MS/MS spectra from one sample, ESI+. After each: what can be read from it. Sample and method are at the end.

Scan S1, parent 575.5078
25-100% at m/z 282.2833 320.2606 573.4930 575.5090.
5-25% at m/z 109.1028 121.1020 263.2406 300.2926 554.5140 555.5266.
By mass alone: 121.1020 C9H13+. RT 10.6 min.

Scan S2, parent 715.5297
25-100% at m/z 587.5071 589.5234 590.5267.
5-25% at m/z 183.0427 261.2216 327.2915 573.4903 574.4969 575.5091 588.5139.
Likely formula C40H75O8P ([M+H]+, ion C40H76O8P+). Class: Glycerophospholipids. Estimated probability 0.89. RT 10.6 min.
Ranked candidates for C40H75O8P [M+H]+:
  CCCCCC=CCC=CCCCCCCCC(=O)OC(COC(=O)CCCCCCCCCCCCCCCC)COP(=O)(O)OCC 0.30
  CCCCCCC=CCC=CCCCCCCCC(=O)OC(COC(=O)CCCCCCCCCCCCCCC)COP(=O)(O)OCC 0.06
  something else 0.64
Peak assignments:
  589.5234: C38H69O4+
  587.5071: C38H67O4+
  575.5091: C37H67O4+
  573.4903: C37H65O4+
  327.2915: C20H39O3+
  261.2216: C18H29O+

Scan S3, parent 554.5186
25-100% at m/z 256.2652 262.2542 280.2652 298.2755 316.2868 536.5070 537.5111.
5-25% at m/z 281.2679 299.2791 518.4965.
Tentatively the lipid Cer 34:1;O3 (C34H67NO4, [M+H]+). Estimated probability 0.62. RT 10.7 min.
Peak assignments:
  536.5070: C34H66NO3+ (H2O lost)
  518.4965: C34H64NO2+ (2 H2O lost)
  316.2868: C18H38NO3+
  298.2755: C18H36NO2+
  280.2652: C18H34NO+
  262.2542: C18H32N+
  256.2652: C16H34NO+

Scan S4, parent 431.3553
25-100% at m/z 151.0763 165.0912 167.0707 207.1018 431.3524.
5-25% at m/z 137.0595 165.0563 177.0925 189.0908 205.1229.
Ion formula probably C28H47O3+. This scan alone may not settle the call. Estimated probability 0.67. RT 10.7 min.
Ranked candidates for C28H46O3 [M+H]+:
  CC1=C(C)C2=C(CCC(C)(CCCC(C)CCCC(C)CCCC(C)C)O2)C(=O)C1=O 0.07
  CC(=CCC1=C(O)C(C)=C(C)C(=O)C1=O)CCCC(C)CCCC(C)CCCC(C)C 0.04
  Cc1c(O)cc2c(c1C)OC(C)(CCCC(C)CCCC(C)CCCC(C)C)CC2=O 0.03
  something else 0.86
Peak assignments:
  431.3524: precursor
  207.1018: C12H15O3+
  205.1229: C13H17O2+
  189.0908: C12H13O2+
  177.0925: C11H13O2+
  167.0707: C9H11O3+
  165.0912: C10H13O2+
  165.0563: C9H9O3+
  151.0763: C9H11O2+
  137.0595: C8H9O2+

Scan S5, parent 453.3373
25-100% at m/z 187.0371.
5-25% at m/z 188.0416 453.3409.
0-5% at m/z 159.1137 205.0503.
Ion formula probably C28H46NaO3+. Estimated probability 0.58. RT 10.7 min.
Ranked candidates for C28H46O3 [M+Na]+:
  Cc1c(O)cc2c(c1C=O)OC(C)(CCCC(C)CCCC(C)CCCC(C)C)CC2 0.11
  Cc1cc(O)c(C=O)c2c1OC(C)(CCCC(C)CCCC(C)CCCC(C)C)CC2 0.10
  CC(=O)c1c(O)ccc2c1OC(C)(CCCC(C)CCCC(C)CCCC(C)C)CC2 0.06
  CC(=O)c1cc2c(cc1O)OC(C)(CCCC(C)CCCC(C)CCCC(C)C)CC2 0.04
  something else 0.69
Peak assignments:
  187.0371: C9H8NaO3+

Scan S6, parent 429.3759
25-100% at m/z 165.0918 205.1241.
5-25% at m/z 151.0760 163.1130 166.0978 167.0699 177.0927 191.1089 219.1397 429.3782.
Likely formula C29H48O2 ([M+H]+, ion C29H49O2+). Estimated probability 0.70. RT 10.7 min.
Ranked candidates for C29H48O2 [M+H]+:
  C=C(C)CCCC(C)CCCC(C)CCCC1(C)CCc2c(C)c(O)c(C)c(C)c2O1 0.30
  C=C(C)C(CCC(C)CCCC(C)C)CCC1(C)CCc2c(C)c(O)c(C)c(C)c2O1 0.03
  something else 0.67
Peak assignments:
  429.3782: precursor
  219.1397: C14H19O2+
  205.1241: C13H17O2+
  177.0927: C11H13O2+
  165.0918: C10H13O2+
  163.1130: C11H15O+
  151.0760: C9H11O2+

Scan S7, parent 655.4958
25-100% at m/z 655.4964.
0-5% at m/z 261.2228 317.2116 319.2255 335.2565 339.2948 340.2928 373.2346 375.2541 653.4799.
Likely formula C39H68O6 ([M+Na]+, ion C39H68NaO6+). Estimated probability 0.87. RT 10.8 min.
Peak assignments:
  655.4964: precursor
  373.2346: C21H34NaO4+
  261.2228: C18H29O+

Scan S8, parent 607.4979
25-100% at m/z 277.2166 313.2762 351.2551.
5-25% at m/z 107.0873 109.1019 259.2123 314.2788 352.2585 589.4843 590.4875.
Ion formula probably C37H67O6+. RT 10.8 min.
Peak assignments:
  589.4843: C37H65O5+ (H2O lost)
  351.2551: C21H35O4+
  313.2762: C19H37O3+
  277.2166: C18H29O2+
  109.1019: C8H13+

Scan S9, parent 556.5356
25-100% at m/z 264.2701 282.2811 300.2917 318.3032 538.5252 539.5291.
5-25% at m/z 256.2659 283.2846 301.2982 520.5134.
Composition C34H70NO4+; not identified further. Class: Sphingolipids. Estimated probability 1.00. RT 11.0 min.
Peak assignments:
  520.5134: C34H66NO2+ (2 H2O lost)
  318.3032: C18H40NO3+
  300.2917: C18H38NO2+
  282.2811: C18H36NO+
  264.2701: C18H34N+
  256.2659: C16H34NO+

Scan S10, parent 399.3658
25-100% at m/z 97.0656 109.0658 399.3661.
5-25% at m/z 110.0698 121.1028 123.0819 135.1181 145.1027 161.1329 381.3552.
Tentatively campest-4-en-3-one, CC(C)C(C)CCC(C)C1CCC2C3CCC4=CC(=O)CCC4(C)C3CCC12C (C28H46O, [M+H]+). Class: Steroids and steroid derivatives. Estimated probability 0.68. RT 11.0 min.
Ranked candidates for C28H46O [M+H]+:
  campest-4-en-3-one, CC(C)C(C)CCC(C)C1CCC2C3CCC4=CC(=O)CCC4(C)C3CCC12C 0.68
  CCC(C)CCCC(C)C1CCC2C3CCC4=CC(=O)CCC4(C)C3CCC12C 0.03
  something else 0.29
Peak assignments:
  399.3661: precursor
  381.3552: C28H45+ (H2O lost)
  161.1329: C12H17+
  145.1027: C11H13+
  135.1181: C10H15+
  123.0819: C8H11O+
  109.0658: C7H9O+
  97.0656: C6H9O+

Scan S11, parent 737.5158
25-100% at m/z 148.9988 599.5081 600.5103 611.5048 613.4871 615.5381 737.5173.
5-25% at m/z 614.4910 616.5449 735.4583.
Unknown. RT 11.1 min.

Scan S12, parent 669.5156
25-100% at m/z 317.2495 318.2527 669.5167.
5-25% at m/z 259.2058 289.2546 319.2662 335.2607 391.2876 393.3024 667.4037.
Ion formula probably C42H69O6+. Estimated probability 0.59. RT 11.1 min.
Peak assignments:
  669.5167: precursor
  393.3024: C24H41O4+
  391.2876: C24H39O4+
  335.2607: C21H35O3+
  319.2662: C21H35O2+
  317.2495: C21H33O2+
  289.2546: C20H33O+
  259.2058: C18H27O+

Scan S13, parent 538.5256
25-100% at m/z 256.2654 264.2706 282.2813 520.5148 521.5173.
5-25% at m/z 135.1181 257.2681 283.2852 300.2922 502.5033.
Mass differences fit H2O to 520.5148, 2 H2O to 502.5033. By mass alone: 135.1181 C10H15+. RT 11.2 min.

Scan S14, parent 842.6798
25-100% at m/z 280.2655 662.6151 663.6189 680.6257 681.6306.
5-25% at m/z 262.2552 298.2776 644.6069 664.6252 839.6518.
Mass differences fit C6H10O5 to 680.6257, C6H12O6 to 662.6151. RT 11.3 min.

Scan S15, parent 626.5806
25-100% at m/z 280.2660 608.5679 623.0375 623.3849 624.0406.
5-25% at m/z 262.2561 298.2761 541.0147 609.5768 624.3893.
Mass differences fit H2O to 608.5679. RT 11.5 min.

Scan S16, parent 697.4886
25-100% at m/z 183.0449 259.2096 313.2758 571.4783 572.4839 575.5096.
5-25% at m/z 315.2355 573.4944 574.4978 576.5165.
Unassigned. RT 11.6 min.

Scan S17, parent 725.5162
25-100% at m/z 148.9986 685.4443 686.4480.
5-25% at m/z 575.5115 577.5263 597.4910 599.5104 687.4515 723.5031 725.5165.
Ion formula probably C39H75NaO8P+. Some main peaks are unassigned, so the spectrum may be mixed. RT 11.8 min.

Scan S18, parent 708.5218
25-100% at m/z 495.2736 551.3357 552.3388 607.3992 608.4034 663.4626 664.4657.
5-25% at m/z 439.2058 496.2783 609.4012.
Mass differences fit C2H7N to 663.4626. Candidate ion formulas, none certain: C37H75NO9P+ 0.11. RT 11.8 min.

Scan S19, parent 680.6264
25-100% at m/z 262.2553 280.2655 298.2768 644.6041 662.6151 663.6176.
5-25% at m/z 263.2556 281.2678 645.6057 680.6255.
Mass differences fit H2O to 662.6151, 2 H2O to 644.6041. RT 12.3 min.

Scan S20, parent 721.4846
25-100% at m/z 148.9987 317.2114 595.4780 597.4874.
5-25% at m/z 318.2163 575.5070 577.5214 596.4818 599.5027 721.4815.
[M+Na]+ of C39H71O8P; probably CCC=CCC=CCC=CCCCCCCCC(=O)OC(COC(=O)CCCCCCCCCCCCCCC)COP(=O)(O)OCC or a near isomer. Estimated probability 0.87. RT 12.5 min.
Ranked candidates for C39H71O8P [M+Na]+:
  CCC=CCC=CCC=CCCCCCCCC(=O)OC(COC(=O)CCCCCCCCCCCCCCC)COP(=O)(O)OCC 0.21
  CCCC=CCC=CCCCCCCCC(=O)OC(COC(=O)CCCCCCCC=CCCCCCCCC)COP(=O)(O)OCC 0.04
  CCC=CCC=CCC=CCCCCCCCCCC(=O)OC(COC(=O)CCCCCCCCCCCCC)COP(=O)(O)OCC 0.03
  something else 0.72
Peak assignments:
  721.4815: precursor
  599.5027: C37H68NaO4+
  597.4874: C37H66NaO4+
  575.5070: C37H67O4+

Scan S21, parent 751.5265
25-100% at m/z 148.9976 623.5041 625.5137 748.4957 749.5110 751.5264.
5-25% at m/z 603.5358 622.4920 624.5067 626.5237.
Likely formula C41H77O8P ([M+Na]+, ion C41H77NaO8P+). Estimated probability 0.97. RT 13.0 min.
Ranked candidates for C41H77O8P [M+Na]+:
  CCCCCCCCC=CCCCCCCCC(=O)OCC(COP(=O)(O)OCC)OC(=O)CCCCCCCC=CCCCCCCCC 0.30
  CCCCCCCCC=CCCCCCCCC(=O)OCC(COP(=O)(OC)OC)OC(=O)CCCCCCCC=CCCCCCCCC 0.07
  something else 0.63
Peak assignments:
  751.5264: precursor
  148.9976: C2H7NaO4P+

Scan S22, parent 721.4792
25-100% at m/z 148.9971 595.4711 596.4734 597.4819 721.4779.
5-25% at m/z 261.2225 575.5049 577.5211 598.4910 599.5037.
[M+Na]+ of C39H71O8P; probably CCC=CCC=CCC=CCCCCCCCC(=O)OC(COC(=O)CCCCCCCCCCCCCCC)COP(=O)(O)OCC or a near isomer. Class: Glycerophospholipids. Estimated probability 0.90. RT 13.1 min.
Ranked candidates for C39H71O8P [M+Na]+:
  CCC=CCC=CCC=CCCCCCCCC(=O)OC(COC(=O)CCCCCCCCCCCCCCC)COP(=O)(O)OCC 0.21
  CCCC=CCC=CCCCCCCCC(=O)OC(COC(=O)CCCCCCCC=CCCCCCCCC)COP(=O)(O)OCC 0.04
  CCC=CCC=CCC=CCCCCCCCCCC(=O)OC(COC(=O)CCCCCCCCCCCCC)COP(=O)(O)OCC 0.03
  something else 0.72
Peak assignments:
  721.4779: precursor
  599.5037: C37H68NaO4+
  261.2225: C18H29O+
  148.9971: C2H7NaO4P+

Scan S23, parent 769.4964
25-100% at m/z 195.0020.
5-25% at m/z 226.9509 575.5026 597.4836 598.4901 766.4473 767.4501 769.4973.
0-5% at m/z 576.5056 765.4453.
Ion formula probably C40H75NaO10P+. RT 13.2 min.
Peak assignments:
  769.4973: precursor
  195.0020: C3H9NaO6P+

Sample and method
Source given for the study: food metagenome
Mass spectrometer: maXis
Study design: Global FoodOmics survey of metabolites in many fruits and vegetables, extracted with ethanol. Each run is a different food item, with no experimental treatment groups, plus blanks and a standard mix.
Preparation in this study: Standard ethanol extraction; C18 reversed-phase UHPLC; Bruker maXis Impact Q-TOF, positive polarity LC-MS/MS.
Run details: method: C18 RP-UHPLC, positive mode, maXis Impact; treatment: raw; extract: ethanol; material: cauliflower
Study: GFOP - Food - Plate12 fruit vegetable
